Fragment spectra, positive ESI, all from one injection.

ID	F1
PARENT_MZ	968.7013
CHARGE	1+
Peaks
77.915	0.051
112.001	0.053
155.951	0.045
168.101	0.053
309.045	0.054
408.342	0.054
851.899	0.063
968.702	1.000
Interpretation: Ion formula C52H99NNaO13+; adduct and structure open. This ion alone may not settle the call.

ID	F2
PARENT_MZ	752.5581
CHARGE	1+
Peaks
59.050	0.052 = C3H7O+
88.112	0.409 = C5H14N+
89.115	0.082
120.966	0.348
136.931	0.052
145.998	0.059 = C2H6NNaO3P+
164.008	1.000 = C2H8NNaO4P+
307.299	0.201 = C21H39O+
346.764	0.051
441.236	0.088 = C21H39NaO6P+
555.266	0.054
589.558	0.159 = C39H73O3+ (loss of C2H7NNaO4P)
709.515	0.760 = C39H75NaO7P+ (loss of C2H5N)
752.555	0.530 = C41H80NNaO7P+ (precursor)
Interpretation: Best ion formula, uncertain: C41H80NNaO7P+. Class: Glycerophospholipids.

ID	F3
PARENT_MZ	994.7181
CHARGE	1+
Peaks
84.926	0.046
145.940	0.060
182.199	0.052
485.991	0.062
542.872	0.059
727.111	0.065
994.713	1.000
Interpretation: Ion formula C54H101NNaO13+; adduct and structure open. This ion alone may not settle the call.

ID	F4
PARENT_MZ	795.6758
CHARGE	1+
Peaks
184.073	1.000 = C5H15NO4P+
Interpretation: Best ion formula, uncertain: C47H92N2O5P+. This ion alone may not settle the call.

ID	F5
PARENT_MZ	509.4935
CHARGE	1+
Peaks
57.070	0.468 = C4H9+
71.086	1.000 = C5H11+
85.101	0.383 = C6H13+
163.927	0.238
237.764	0.223
325.388	0.251
423.083	0.228
Interpretation: Best ion formula, uncertain: C33H65O3+.
Candidates for C33H64O3 [M+H]+, with the chance of each: 15-oxopentadecyl octadecanoate, CCCCCCCCCCCCCCCCCC(=O)OCCCCCCCCCCCCCCC=O: 9% | (19,27-dimethyl-28-oxononacosyl) acetate, CC(=O)OCCCCCCCCCCCCCCCCCCC(C)CCCCCCCC(C)C(C)=O: 4% | hexadecanoyl heptadecanoate, CCCCCCCCCCCCCCCCC(=O)OC(=O)CCCCCCCCCCCCCCC: 4% | none of these: 83%

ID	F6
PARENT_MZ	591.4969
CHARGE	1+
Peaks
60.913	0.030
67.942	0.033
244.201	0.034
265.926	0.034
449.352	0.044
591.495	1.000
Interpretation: Ion formula C35H68NaO5+; adduct and structure open. This ion alone may not settle the call.

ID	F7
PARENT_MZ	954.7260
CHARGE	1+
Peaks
182.840	0.054
218.278	0.055
230.817	0.064
260.157	0.058
264.269	1.000 = C18H34N+
612.606	0.082 = C42H78NO+
669.208	0.071
954.719	0.114 = C54H100NO12+ (precursor)
Interpretation: A weak lead: Hex2Cer 42:2;O2, C54H101NO13, [M+H-H2O]+.

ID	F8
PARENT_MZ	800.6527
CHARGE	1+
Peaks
184.073	1.000 = C5H15NO4P+
Interpretation: Probably PC O-38:2, C46H90NO7P, as [M+H]+.

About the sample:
Source: Homo sapiens
MS platform: Thermo Q Exactive Orbitrap
Strain: LNCaP AI
Method: positive polarity, reversed-phase C18
Extract: butanol-methanol (1:1)
Material: LNCaP AI cells
This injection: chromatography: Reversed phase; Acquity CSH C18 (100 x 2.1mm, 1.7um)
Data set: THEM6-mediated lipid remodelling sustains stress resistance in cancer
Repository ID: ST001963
